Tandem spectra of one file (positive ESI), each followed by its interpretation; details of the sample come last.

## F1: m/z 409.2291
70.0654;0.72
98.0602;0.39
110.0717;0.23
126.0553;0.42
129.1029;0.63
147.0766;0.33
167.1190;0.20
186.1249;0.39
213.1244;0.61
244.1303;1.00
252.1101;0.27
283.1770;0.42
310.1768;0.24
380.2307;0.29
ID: Small ions: 70.0654 C4H8N+. Often a marker: 70.0654 (proline immonium); isomers are possible. No formula scored well. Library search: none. RT = 90 s

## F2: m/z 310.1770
70.0652;0.25 <C4H8N+>
98.0607;0.15 <C5H8NO+>
116.0711;0.23 <C5H10NO2+>
126.0555;0.11 <C6H8NO2+>
167.1178;0.05 <C9H15N2O+>
195.1131;0.04 <C10H15N2O2+>
213.1243;1.00 <C10H17N2O3+ (loss of C5H7NO)>
214.1266;0.07
310.1772;0.06 <C15H24N3O4+ (precursor)>
ID: [M+H]+ of C15H23N3O4; probably Pro-Pro-Pro, O=C(O)C1CCCN1C(=O)C1CCCN1C(=O)C1CCCN1 or a near isomer. Likely class: Polypeptides. Estimated probability 0.77. RT = 57 s.
Chance of each structure for C15H23N3O4 [M+H]+: Pro-Pro-Pro, O=C(O)C1CCCN1C(=O)C1CCCN1C(=O)C1CCCN1 (0.77) | not listed (0.23)

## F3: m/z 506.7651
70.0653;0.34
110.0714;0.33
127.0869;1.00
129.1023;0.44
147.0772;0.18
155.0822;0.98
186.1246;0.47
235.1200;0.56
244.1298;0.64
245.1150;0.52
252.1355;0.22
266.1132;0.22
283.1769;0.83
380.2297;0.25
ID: Small ions: 70.0653 C4H8N+. Often a marker: 70.0653 (proline immonium); isomers are possible. No formula scored well. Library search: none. RT = 106 s

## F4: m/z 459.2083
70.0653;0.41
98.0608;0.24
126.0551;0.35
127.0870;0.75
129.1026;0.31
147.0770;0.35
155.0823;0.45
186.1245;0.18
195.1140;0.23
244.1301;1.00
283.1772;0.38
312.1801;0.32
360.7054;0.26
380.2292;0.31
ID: Neutral losses: C6H8O6 to 283.1772. Small ions: 70.0653 C4H8N+. Often a marker: 70.0653 (proline immonium); isomers are possible. No formula scored well. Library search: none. RT = 57 s

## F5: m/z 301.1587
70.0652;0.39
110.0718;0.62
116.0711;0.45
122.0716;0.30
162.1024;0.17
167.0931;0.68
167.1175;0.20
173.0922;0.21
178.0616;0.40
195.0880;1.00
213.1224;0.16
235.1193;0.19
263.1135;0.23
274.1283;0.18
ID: Small ions: 116.0711 C5H10NO2+, 70.0652 C4H8N+. Often a marker: 70.0652 (proline immonium); isomers are possible. No formula scored well. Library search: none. RT = 53 s

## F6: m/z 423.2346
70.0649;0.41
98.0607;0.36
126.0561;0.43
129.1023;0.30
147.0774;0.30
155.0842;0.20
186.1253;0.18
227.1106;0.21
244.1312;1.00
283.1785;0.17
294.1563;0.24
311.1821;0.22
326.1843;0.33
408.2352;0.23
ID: Small ions: 70.0649 C4H8N+. Often a marker: 70.0649 (proline immonium); isomers are possible. No formula scored well. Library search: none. RT = 94 s

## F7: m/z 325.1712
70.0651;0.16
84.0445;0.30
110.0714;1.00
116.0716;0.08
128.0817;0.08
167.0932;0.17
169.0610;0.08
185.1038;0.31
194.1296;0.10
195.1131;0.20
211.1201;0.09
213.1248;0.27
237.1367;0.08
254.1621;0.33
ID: Small ions: 116.0716 C5H10NO2+, 70.0651 C4H8N+. Often a marker: 70.0651 (proline immonium); isomers are possible. No formula scored well. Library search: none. RT = 57 s

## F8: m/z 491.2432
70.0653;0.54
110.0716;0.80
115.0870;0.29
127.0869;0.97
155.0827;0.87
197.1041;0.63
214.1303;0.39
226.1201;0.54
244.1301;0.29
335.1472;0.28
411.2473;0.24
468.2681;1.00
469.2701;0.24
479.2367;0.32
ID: Small ions: 115.0870 C5H11N2O+, 70.0653 C4H8N+. Often a marker: 70.0653 (proline immonium); isomers are possible. No formula scored well. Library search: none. RT = 55 s

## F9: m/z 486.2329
127.0874;0.02 <C6H11N2O+>
155.0817;0.02
195.0747;0.04
235.1057;0.02
292.1281;0.11
293.1310;0.02
332.1583;0.02
343.1747;0.02
373.1851;0.05
389.1802;0.40
390.1831;0.09
442.2429;0.05 <C21H33N5NaO4+ (loss of CO2)>
458.2382;0.03 <C21H33N5NaO5+ (loss of CO)>
486.2325;1.00 <C22H33N5NaO6+ (precursor)>
ID: [M+Na]+ of C22H33N5O6; probably NCC(=O)N1CCCC1C(=O)N1CCCC1C(=O)N1CCCC1C(=O)N1CCCC1C(=O)O or a near isomer. Estimated probability 0.77. RT = 71 s.
Chance of each structure for C22H33N5O6 [M+Na]+: NCC(=O)N1CCCC1C(=O)N1CCCC1C(=O)N1CCCC1C(=O)N1CCCC1C(=O)O (0.77) | not listed (0.23)

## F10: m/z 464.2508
70.0653;0.07 <C4H8N+>
116.0708;0.05 <C5H10NO2+>
126.0548;0.06 <C6H8NO2+>
127.0871;0.59 <C6H11N2O+>
155.0821;1.00
156.0856;0.09
167.1184;0.06 <C9H15N2O+>
195.1128;0.11 <C10H15N2O2+>
213.1241;0.49 <C10H17N2O3+>
214.1266;0.08
252.1349;0.25 <C12H18N3O3+>
310.1770;0.45 <C15H24N3O4+>
311.1810;0.08
349.1896;0.08 <C17H25N4O4+>
ID: [M+H]+ of C22H33N5O6; probably NCC(=O)N1CCCC1C(=O)N1CCCC1C(=O)N1CCCC1C(=O)N1CCCC1C(=O)O or a near isomer. Estimated probability 0.74. RT = 102 s.
Chance of each structure for C22H33N5O6 [M+H]+: NCC(=O)N1CCCC1C(=O)N1CCCC1C(=O)N1CCCC1C(=O)N1CCCC1C(=O)O (0.74) | not listed (0.26)

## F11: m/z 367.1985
70.0652;0.27 <C4H8N+>
110.0720;0.12 <C5H8N3+>
116.0711;0.04 <C5H10NO2+>
126.0552;0.03
127.0871;1.00 <C6H11N2O+>
128.0897;0.06
129.1026;0.10 <C6H13N2O+>
155.0826;0.66
209.1024;0.03
213.1237;0.43 <C10H17N2O3+>
214.1262;0.03
252.1341;0.05 <C12H18N3O3+>
310.1764;0.03
ID: Tentatively NCC(=O)N1CCCC1C(=O)N1CCCC1C(=O)N1CCCC1C(=O)O or a related isomer (C17H26N4O5, [M+H]+). Likely class: Polypeptides. Estimated probability 0.63. RT = 77 s.
Chance of each structure for C17H26N4O5 [M+H]+: NCC(=O)N1CCCC1C(=O)N1CCCC1C(=O)N1CCCC1C(=O)O (0.63) | not listed (0.37)

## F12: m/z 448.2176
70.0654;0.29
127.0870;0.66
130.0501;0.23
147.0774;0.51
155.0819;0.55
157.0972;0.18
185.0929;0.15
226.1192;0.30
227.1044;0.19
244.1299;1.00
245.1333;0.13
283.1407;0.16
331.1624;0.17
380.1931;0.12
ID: Small ions: 70.0654 C4H8N+. Often a marker: 70.0654 (proline immonium); isomers are possible. No formula scored well. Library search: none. RT = 57 s

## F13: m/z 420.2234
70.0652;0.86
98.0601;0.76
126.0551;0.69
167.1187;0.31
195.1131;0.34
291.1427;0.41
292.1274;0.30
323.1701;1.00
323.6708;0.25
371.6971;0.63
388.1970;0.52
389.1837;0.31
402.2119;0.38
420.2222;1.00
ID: Neutral losses: H2O to 402.2119, CH5N to 389.1837, CH4O to 388.1970. Small ions: 70.0652 C4H8N+. Often a marker: 70.0652 (proline immonium); isomers are possible. No formula scored well. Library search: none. RT = 58 s

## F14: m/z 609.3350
84.0815;0.10 <C5H10N+>
110.0713;0.11 <C5H8N3+>
127.0872;0.10 <C6H11N2O+>
129.1018;0.14 <C6H13N2O+>
147.0771;0.24 <C5H11N2O3+>
155.0825;0.18
195.1144;0.13 <C10H15N2O2+>
244.1299;1.00
245.1320;0.12
252.1109;0.18
283.1768;0.18
380.2286;0.29
477.2827;0.17
609.3339;0.57 <C27H45N8O8+ (precursor)>
ID: Ion C27H45N8O8+, likely [M+H]+ of C27H44N8O8; structure open. Estimated probability 0.82. RT = 98 s

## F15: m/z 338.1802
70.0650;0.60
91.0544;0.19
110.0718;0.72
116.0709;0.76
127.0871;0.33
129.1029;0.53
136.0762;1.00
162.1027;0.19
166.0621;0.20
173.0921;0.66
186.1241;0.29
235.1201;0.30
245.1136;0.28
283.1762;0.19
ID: Small ions: 116.0709 C5H10NO2+, 70.0650 C4H8N+. Often a marker: 70.0650 (proline immonium); isomers are possible. No formula scored well. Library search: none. RT = 103 s

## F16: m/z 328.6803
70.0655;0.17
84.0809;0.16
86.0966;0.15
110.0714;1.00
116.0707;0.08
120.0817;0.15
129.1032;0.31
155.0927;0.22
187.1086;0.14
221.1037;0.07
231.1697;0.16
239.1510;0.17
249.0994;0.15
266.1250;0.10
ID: Small ions: 120.0817 C8H10N+, 116.0707 C5H10NO2+, 86.0966 C5H12N+, 84.0809 C5H10N+, 70.0655 C4H8N+. Often a marker: 120.0817 (phenylalanine immonium), 86.0966 (leucine or isoleucine immonium), 84.0809 (lysine or pipecolate immonium); isomers are possible. No formula scored well. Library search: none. RT = 72 s

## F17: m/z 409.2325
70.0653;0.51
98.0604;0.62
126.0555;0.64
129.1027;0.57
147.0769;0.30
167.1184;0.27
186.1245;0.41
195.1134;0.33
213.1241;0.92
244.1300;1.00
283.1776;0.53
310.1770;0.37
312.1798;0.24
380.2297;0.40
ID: Small ions: 70.0653 C4H8N+. Often a marker: 70.0653 (proline immonium); isomers are possible. No formula scored well. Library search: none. RT = 56 s

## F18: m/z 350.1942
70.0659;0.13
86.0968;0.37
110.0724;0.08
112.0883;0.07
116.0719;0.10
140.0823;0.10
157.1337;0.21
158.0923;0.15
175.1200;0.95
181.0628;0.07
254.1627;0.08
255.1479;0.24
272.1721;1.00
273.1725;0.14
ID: Small ions: 116.0719 C5H10NO2+, 86.0968 C5H12N+, 70.0659 C4H8N+. Often a marker: 86.0968 (leucine or isoleucine immonium); isomers are possible. Ranked ion formulas (unconfirmed): C14H28N3O7+ (97% of fragment height). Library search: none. RT = 99 s

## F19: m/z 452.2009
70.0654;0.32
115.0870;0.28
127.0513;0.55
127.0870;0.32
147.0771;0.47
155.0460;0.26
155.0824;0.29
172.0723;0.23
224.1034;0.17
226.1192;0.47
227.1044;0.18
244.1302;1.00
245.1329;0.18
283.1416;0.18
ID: Small ions: 115.0870 C5H11N2O+, 70.0654 C4H8N+. Often a marker: 70.0654 (proline immonium); isomers are possible. Ranked ion formulas (unconfirmed): C25H30N3O3S+ (90% of fragment height). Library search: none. RT = 101 s

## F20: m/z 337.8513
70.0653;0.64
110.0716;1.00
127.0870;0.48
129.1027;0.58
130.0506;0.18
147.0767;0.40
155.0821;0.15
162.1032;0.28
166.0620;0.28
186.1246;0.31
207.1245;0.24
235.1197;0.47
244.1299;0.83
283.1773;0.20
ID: Small ions: 70.0653 C4H8N+. Often a marker: 70.0653 (proline immonium); isomers are possible. No formula scored well. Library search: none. RT = 71 s

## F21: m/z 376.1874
70.0653;0.29 <C4H8N+>
91.0548;0.04 <C7H7+>
98.0596;0.03
116.0708;0.32 <C5H10NO2+>
119.0498;0.05 <C8H7O+>
136.0763;0.99 <C8H10NO+>
137.0794;0.09
213.1241;1.00 <C10H17N2O3+>
214.1276;0.12
233.1292;0.14 <C13H17N2O2+>
261.1263;0.06
ID: [M+H]+ of C19H25N3O5; probably Tyr-Pro-Pro, NC(Cc1ccc(O)cc1)C(=O)N1CCCC1C(=O)N1CCCC1C(=O)O or a near isomer. Estimated probability 0.73. RT = 92 s.
Chance of each structure for C19H25N3O5 [M+H]+: Tyr-Pro-Pro, NC(Cc1ccc(O)cc1)C(=O)N1CCCC1C(=O)N1CCCC1C(=O)O (0.73) | not listed (0.27)

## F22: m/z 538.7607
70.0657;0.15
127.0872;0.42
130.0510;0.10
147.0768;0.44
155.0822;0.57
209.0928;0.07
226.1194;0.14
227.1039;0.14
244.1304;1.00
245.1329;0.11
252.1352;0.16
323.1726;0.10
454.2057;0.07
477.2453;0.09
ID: Small ions: 70.0657 C4H8N+. Often a marker: 70.0657 (proline immonium); isomers are possible. No formula scored well. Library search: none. RT = 100 s

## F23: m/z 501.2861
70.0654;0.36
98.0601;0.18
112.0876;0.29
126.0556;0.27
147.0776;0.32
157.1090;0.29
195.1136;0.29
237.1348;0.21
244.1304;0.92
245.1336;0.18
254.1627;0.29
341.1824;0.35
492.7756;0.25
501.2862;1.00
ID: Small ions: 70.0654 C4H8N+. Often a marker: 70.0654 (proline immonium); isomers are possible. No formula scored well. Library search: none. RT = 64 s

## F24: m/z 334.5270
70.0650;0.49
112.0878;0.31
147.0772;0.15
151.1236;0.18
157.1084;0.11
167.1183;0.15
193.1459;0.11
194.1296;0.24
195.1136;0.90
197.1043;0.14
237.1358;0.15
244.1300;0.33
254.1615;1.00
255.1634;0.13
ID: Small ions: 70.0650 C4H8N+. Often a marker: 70.0650 (proline immonium); isomers are possible. No formula scored well. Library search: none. RT = 62 s

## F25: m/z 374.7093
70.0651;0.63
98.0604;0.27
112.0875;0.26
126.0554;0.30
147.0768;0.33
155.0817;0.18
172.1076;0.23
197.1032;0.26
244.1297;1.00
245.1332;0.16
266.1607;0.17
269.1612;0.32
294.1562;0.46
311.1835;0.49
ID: Small ions: 70.0651 C4H8N+. Often a marker: 70.0651 (proline immonium); isomers are possible. No formula scored well. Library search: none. RT = 51 s

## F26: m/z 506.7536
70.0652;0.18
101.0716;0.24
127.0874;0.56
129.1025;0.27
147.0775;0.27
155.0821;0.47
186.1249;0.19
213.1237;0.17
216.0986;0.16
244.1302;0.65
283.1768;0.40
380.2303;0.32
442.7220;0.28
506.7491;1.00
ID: Small ions: 101.0716 C4H9N2O+, 70.0652 C4H8N+. Often a marker: 70.0652 (proline immonium); isomers are possible. No formula scored well. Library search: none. RT = 52 s

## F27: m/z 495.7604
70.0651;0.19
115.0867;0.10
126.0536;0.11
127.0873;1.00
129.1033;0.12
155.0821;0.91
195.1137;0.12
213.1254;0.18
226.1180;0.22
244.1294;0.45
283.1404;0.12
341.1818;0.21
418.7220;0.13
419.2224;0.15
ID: Small ions: 115.0867 C5H11N2O+, 70.0651 C4H8N+. Often a marker: 70.0651 (proline immonium); isomers are possible. No formula scored well. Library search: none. RT = 86 s

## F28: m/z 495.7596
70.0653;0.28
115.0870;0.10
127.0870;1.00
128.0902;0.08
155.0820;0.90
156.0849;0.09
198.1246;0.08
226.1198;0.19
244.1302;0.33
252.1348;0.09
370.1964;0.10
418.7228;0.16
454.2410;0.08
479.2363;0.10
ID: Small ions: 115.0870 C5H11N2O+, 70.0653 C4H8N+. Often a marker: 70.0653 (proline immonium); isomers are possible. No formula scored well. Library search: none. RT = 52 s

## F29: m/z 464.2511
70.0654;0.08 <C4H8N+>
116.0708;0.04 <C5H10NO2+>
126.0555;0.08 <C6H8NO2+>
127.0870;0.60 <C6H11N2O+>
128.0904;0.05
155.0821;1.00
156.0853;0.09
195.1138;0.11 <C10H15N2O2+>
213.1243;0.59 <C10H17N2O3+>
214.1276;0.07
252.1351;0.23 <C12H18N3O3+>
310.1769;0.50 <C15H24N3O4+>
311.1803;0.09
349.1881;0.08 <C17H25N4O4+>
ID: [M+H]+ of C22H33N5O6; probably NCC(=O)N1CCCC1C(=O)N1CCCC1C(=O)N1CCCC1C(=O)N1CCCC1C(=O)O or a near isomer. Estimated probability 0.74. RT = 68 s.
Chance of each structure for C22H33N5O6 [M+H]+: NCC(=O)N1CCCC1C(=O)N1CCCC1C(=O)N1CCCC1C(=O)N1CCCC1C(=O)O (0.74) | not listed (0.26)

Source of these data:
Species: Homo sapiens
Instrument: maXis
Run details: material: saliva; time: time point 9; extract: methanol; method: Vials; treatment: after tooth brushing
Study: SEED - Saliva Metabolomics
Accession: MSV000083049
